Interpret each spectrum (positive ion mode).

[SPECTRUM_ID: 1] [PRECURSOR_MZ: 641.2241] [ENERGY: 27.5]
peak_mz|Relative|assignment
421.1293|37|
422.1369|83|
423.1453|54|
435.1456|51|
436.1530|89|
437.1634|112|
438.1698|37|
450.1764|36|
451.1743|57|
452.1818|29|
464.1425|46|
465.1459|62|C28H21N2O5+
466.1551|30|C31H20N3O2+
469.1484|26|
478.1666|43|C30H24NO5+
479.1749|46|
480.1826|37|C30H26NO5+
493.1911|90|C31H27NO5+•
494.2017|39|
495.1629|62|
498.1499|30|
507.1679|36|
508.1754|91|
509.1812|91|C28H29O9+
512.1689|71|C25H26N3O9+
521.1823|154|
522.1820|62|
526.1434|27|
553.2086|38|C31H29N4O6+
581.2029|735|C32H29N4O7+
582.2054|138|
599.2137|189|C32H31N4O8+
600.2151|39|
609.1953|30|
622.2262|40|
641.2240|999|C34H33N4O9+ precursor
$$$$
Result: Likely formula C34H32N4O9 ([M+H]+, ion C34H33N4O9+).

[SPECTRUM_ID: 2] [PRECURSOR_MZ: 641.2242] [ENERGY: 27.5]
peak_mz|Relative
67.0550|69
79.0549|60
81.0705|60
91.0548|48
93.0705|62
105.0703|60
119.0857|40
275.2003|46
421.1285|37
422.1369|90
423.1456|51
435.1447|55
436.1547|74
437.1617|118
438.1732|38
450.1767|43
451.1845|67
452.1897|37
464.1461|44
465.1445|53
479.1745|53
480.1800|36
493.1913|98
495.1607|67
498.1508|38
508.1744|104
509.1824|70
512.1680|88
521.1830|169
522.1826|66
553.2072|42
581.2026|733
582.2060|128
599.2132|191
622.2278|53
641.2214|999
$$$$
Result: By mass alone: 119.0857 C9H11+, 105.0703 C8H9+, 93.0705 C7H9+, 91.0548 C7H7+, 81.0705 C6H9+, 79.0549 C6H7+.

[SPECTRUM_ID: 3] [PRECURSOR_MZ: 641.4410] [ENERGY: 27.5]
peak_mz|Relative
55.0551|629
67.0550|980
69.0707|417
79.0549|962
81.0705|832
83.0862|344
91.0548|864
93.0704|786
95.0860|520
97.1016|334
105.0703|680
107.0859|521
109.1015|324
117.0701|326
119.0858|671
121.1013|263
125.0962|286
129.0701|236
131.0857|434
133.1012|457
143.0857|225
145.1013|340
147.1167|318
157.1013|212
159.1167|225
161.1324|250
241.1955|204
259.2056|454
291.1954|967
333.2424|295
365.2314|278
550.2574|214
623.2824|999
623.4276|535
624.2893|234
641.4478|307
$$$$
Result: By mass alone: 161.1324 C12H17+, 159.1167 C12H15+, 157.1013 C12H13+, 147.1167 C11H15+, 145.1013 C11H13+, 143.0857 C11H11+, 133.1012 C10H13+, 131.0857 C10H11+, 129.0701 C10H9+, 125.0962 C8H13O+, 121.1013 C9H13+, 119.0858 C9H11+, 117.0701 C9H9+, 109.1015 C8H13+, 107.0859 C8H11+, 105.0703 C8H9+, 97.1016 C7H13+, 95.0860 C7H11+, 93.0704 C7H9+, 91.0548 C7H7+, 83.0862 C6H11+, 81.0705 C6H9+, 79.0549 C6H7+.

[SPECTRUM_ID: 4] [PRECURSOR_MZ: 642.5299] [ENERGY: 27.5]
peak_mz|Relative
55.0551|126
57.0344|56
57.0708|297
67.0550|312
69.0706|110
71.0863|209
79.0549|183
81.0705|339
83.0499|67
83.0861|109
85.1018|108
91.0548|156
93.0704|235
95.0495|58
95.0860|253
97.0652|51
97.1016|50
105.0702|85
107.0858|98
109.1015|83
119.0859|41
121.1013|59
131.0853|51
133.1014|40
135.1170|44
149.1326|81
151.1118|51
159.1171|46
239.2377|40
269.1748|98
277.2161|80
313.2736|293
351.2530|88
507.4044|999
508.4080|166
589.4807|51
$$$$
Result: By mass alone: 151.1118 C10H15O+, 149.1326 C11H17+, 131.0853 C10H11+, 121.1013 C9H13+, 109.1015 C8H13+, 107.0858 C8H11+, 105.0702 C8H9+, 97.0652 C6H9O+, 95.0860 C7H11+, 95.0495 C6H7O+, 93.0704 C7H9+, 91.0548 C7H7+, 85.1018 C6H13+, 83.0861 C6H11+, 83.0499 C5H7O+, 81.0705 C6H9+, 79.0549 C6H7+, 69.0706 C5H9+.

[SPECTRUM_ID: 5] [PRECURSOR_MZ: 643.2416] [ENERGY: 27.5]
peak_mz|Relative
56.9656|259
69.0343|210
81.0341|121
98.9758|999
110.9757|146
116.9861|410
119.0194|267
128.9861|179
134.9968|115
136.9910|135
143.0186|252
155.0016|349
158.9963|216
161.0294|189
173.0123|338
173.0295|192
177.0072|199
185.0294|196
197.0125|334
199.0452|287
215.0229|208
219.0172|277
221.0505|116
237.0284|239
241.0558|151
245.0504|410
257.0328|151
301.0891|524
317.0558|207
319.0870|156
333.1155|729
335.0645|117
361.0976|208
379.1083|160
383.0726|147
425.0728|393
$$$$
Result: By mass alone: 81.0341 C5H5O+.

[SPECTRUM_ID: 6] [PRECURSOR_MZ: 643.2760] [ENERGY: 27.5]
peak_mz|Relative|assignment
67.0551|43|C5H7+
79.0549|27|
81.0705|38|
91.0546|55|C7H7+
93.0703|34|
105.0703|24|
119.0860|25|
136.0760|24|
174.0921|35|
227.1189|27|
243.1135|64|C14H15N2O2+
277.0967|38|
319.1083|26|
370.1565|34|
386.1491|35|
388.1660|26|
401.1723|25|
404.1613|24|
418.1766|27|
420.1913|25|
432.1540|40|
433.2002|25|
446.1752|27|
479.2066|24|
491.2163|34|
505.2273|30|
506.1911|116|
533.2206|34|
565.2469|24|
575.2302|27|
583.2548|56|C33H35N4O6+
593.2391|999|C34H33N4O6+
594.2424|160|
611.2511|38|
625.2655|41|C35H37N4O7+
643.2747|148|C35H39N4O8+ precursor
$$$$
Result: Tentative composition C35H39N4O8+. The call may need more than this one scan.

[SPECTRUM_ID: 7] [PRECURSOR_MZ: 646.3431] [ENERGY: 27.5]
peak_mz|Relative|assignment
55.0187|83|C3H3O+
55.0551|165|C4H7+
57.0344|96|C3H5O+
67.0551|264|C5H7+
69.0343|114|C4H5O+
69.0706|136|C5H9+
79.0550|314|C6H7+
81.0342|161|C5H5O+
81.0706|275|C6H9+
83.0498|159|C5H7O+
83.0862|103|C6H11+
85.0292|89|C4H5O2+
91.0548|235|C7H7+
93.0704|221|C7H9+
95.0498|178|C6H7O+
95.0861|234|C7H11+
97.0654|222|C6H9O+
97.1017|84|C7H13+
105.0703|158|C8H9+
107.0859|149|C8H11+
111.0446|97|C6H7O2+
117.0702|93|C9H9+
119.0858|101|C9H11+
121.0650|85|C8H9O+
121.1017|101|C9H13+
123.0806|183|C8H11O+
125.0959|105|C8H13O+
131.0856|105|C10H11+
145.1014|90|C11H13+
163.1122|85|C11H15O+
329.2098|117|
339.1954|148|C22H27O3+
357.2057|282|
431.2429|999|
432.2460|100|
449.2536|908|C25H37O7+
$$$$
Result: Likely formula C31H48O13 ([M+NH4]+, ion C31H52NO13+).

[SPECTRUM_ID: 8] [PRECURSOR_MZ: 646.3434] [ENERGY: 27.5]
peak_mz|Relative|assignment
55.0187|99|C3H3O+
55.0551|96|C4H7+
67.0551|302|C5H7+
69.0344|105|C4H5O+
69.0707|164|C5H9+
79.0550|312|C6H7+
81.0342|245|C5H5O+
81.0706|273|C6H9+
83.0499|159|C5H7O+
85.0291|102|C4H5O2+
91.0548|387|C7H7+
93.0704|255|C7H9+
95.0497|166|C6H7O+
95.0861|131|C7H11+
97.0653|249|C6H9O+
105.0703|207|C8H9+
107.0495|97|C7H7O+
107.0859|194|C8H11+
109.1013|122|C8H13+
117.0702|132|C9H9+
119.0856|150|C9H11+
125.0961|97|C8H13O+
129.0699|82|C10H9+
131.0857|90|C10H11+
133.1013|193|C10H13+
135.0804|157|C9H11O+
143.0701|76|C7H11O3+
147.0805|81|C10H11O+
151.1120|89|C10H15O+
239.1282|106|C13H19O4+
339.1956|110|C22H27O3+
357.2060|222|
431.2429|999|
432.2450|84|
449.2534|699|C25H37O7+
450.2557|77|
$$$$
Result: Likely formula C31H48O13 ([M+NH4]+, ion C31H52NO13+).

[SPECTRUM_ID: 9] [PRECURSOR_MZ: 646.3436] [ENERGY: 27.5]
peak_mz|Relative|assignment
55.0551|141|C4H7+
57.0344|350|C3H5O+
67.0551|209|C5H7+
70.0659|146|C4H8N+
79.0549|407|C6H7+
81.0342|124|C5H5O+
81.0706|185|C6H9+
83.0498|148|C5H7O+
83.0862|173|C6H11+
91.0548|149|C7H7+
93.0705|507|C7H9+
95.0860|125|C7H11+
97.0653|94|C6H9O+
105.0704|130|C8H9+
107.0860|129|C8H11+
119.0858|94|C9H11+
121.1015|400|C9H13+
139.1119|108|C9H15O+
145.1011|96|C11H13+
149.0236|364|C8H5O3+
163.1118|151|C11H15O+
167.1069|114|C10H15O2+
193.0496|376|C10H9O4+
200.2007|152|C12H26NO+
241.1435|839|C13H21O4+
244.2274|199|C14H30NO2+
283.1541|523|C15H23O5+
385.0921|143|
429.1176|206|
449.2535|999|C25H37O7+
482.1899|288|
484.1685|99|
514.2160|118|
568.2263|303|
586.2360|271|
587.2423|162|
$$$$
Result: Tentative composition C31H52NO13+.

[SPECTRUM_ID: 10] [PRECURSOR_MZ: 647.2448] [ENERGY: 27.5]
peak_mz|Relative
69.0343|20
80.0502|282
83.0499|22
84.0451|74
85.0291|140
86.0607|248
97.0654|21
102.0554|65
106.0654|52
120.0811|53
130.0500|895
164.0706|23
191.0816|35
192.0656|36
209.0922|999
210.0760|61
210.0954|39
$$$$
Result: By mass alone: 130.0500 C5H8NO3+, 120.0811 C8H10N+, 106.0654 C7H8N+, 102.0554 C4H8NO2+, 86.0607 C4H8NO+, 85.0291 C4H5O2+, 84.0451 C4H6NO+, 80.0502 C5H6N+. Candidate ion formulas, none certain: C31H39N2O13+, score 0.32.

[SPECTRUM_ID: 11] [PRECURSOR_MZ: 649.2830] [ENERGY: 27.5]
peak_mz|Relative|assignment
55.0187|10|C3H3O+
57.0343|19|C3H5O+
61.0293|30|C2H5O2+
67.0551|20|C5H7+
69.0167|26|
69.0343|22|C4H5O+
69.0707|9|C5H9+
73.0291|19|C3H5O2+
79.0549|26|C6H7+
81.0342|42|C5H5O+
81.0706|17|C6H9+
83.0499|17|C5H7O+
85.0290|35|C4H5O2+
91.0396|22|C3H7O3+
91.0548|49|C7H7+
93.0704|25|C7H9+
95.0496|13|C6H7O+
95.0860|9|C7H11+
97.0289|34|C5H5O2+
97.0653|49|C6H9O+
101.0239|13|C4H5O3+
105.0703|20|C8H9+
107.0859|10|C8H11+
117.0704|10|C9H9+
119.0857|43|C9H11+
121.1015|9|C9H13+
127.0394|11|C6H7O3+
147.0804|21|C10H11O+
163.1120|14|C11H15O+
165.0914|18|C10H13O2+
243.0834|13|
259.0976|10|C15H15O4+
355.1544|38|C21H23O5+
423.1625|84|C19H28NaO9+
467.1895|33|C21H32NaO10+
649.2825|999|C31H46NaO13+ precursor
$$$$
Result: Likely formula C31H46O13 ([M+Na]+, ion C31H46NaO13+).

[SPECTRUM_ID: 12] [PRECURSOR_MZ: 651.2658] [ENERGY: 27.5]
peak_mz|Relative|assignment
91.0549|95|C7H7+
93.0704|72|C7H9+
94.0658|40|C6H8N+
108.0812|143|C7H10N+
119.0493|74|C8H7O+
120.0810|34|
122.0603|111|C7H8NO+
136.0758|303|C8H10NO+
138.0914|67|C8H12NO+
147.0440|38|
149.0708|32|
162.0914|39|
164.0706|999|C9H10NO2+
165.0741|42|
177.0659|74|C9H9N2O2+
181.0976|70|C9H13N2O2+
190.0866|85|C11H12NO2+
191.0816|34|
202.0871|47|C12H12NO2+
218.0811|114|C12H12NO3+
228.0664|38|
230.0811|38|
261.0865|60|
301.1189|39|
340.1294|38|
358.1386|53|
435.1540|58|
452.1808|49|
453.1660|145|C24H25N2O7+
468.1762|45|C24H26N3O7+
470.1927|103|C24H28N3O7+
488.2034|92|C24H30N3O8+
496.1699|59|
615.2465|47|C33H35N4O8+
633.2551|132|C33H37N4O9+
651.2658|327|C33H39N4O10+ precursor
$$$$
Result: Tentative composition C33H39N4O10+.

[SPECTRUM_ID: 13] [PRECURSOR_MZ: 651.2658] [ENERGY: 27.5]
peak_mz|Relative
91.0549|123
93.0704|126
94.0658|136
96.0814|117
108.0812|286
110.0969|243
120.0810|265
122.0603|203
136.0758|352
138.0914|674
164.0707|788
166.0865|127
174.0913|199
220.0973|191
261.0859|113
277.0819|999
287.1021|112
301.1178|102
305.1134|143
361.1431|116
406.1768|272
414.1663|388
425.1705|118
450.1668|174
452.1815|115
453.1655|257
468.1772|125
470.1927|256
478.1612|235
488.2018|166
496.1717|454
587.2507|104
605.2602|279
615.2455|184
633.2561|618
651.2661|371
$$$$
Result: Losses from the precursor: H2O to 633.2561, 2 H2O to 615.2455, CH2O2 to 605.2602, CH2O2 + H2O to 587.2507. By mass alone: 138.0914 C8H12NO+, 136.0758 C8H10NO+, 122.0603 C7H8NO+, 120.0810 C8H10N+, 110.0969 C7H12N+, 108.0812 C7H10N+, 96.0814 C6H10N+, 94.0658 C6H8N+, 93.0704 C7H9+, 91.0549 C7H7+. Candidate ion formulas, none certain: C33H39N4O10+, score 0.37.

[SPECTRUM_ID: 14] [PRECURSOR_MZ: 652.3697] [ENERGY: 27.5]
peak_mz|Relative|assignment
55.0183|46|C3H3O+
55.0546|53|C4H7+
57.0344|62|C3H5O+
58.0655|428|C3H8N+
59.0738|114|
60.0811|97|C3H10N+
67.0551|69|C5H7+
69.0707|32|
79.0549|90|C6H7+
81.0343|56|C5H5O+
81.0706|60|C6H9+
83.0498|142|C5H7O+
85.0291|47|C4H5O2+
87.0449|32|
91.0549|53|C7H7+
93.0704|81|C7H9+
95.0498|37|C6H7O+
95.0860|27|
97.0653|129|C6H9O+
105.0704|36|C8H9+
107.0497|28|
107.0859|39|C8H11+
119.0859|26|
121.1012|29|
144.1020|165|C7H14NO2+
162.1126|53|C7H16NO3+
236.1492|842|C10H22NO5+
237.1520|32|
283.1549|45|C15H23O5+
311.1288|27|
337.1435|34|C21H21O4+
355.1537|146|C21H23O5+
426.2481|115|
444.2593|245|C22H38NO8+
634.3566|39|
652.3715|999|C34H54NO11+ precursor
$$$$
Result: Tentative composition C34H54NO11+.

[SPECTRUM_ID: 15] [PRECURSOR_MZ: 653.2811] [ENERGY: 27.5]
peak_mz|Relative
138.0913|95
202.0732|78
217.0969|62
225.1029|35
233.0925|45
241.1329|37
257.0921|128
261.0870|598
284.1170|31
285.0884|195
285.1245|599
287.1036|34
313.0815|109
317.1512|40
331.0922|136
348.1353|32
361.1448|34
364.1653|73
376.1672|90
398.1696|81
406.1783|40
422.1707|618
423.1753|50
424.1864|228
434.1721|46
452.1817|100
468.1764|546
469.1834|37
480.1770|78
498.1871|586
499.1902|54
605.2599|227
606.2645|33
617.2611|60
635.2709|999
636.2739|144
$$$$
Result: Losses from the precursor: H2O to 635.2709. By mass alone: 138.0913 C8H12NO+.

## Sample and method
Source given for the study: Lygodium japonicum
Instrument: Q Exactive
Study: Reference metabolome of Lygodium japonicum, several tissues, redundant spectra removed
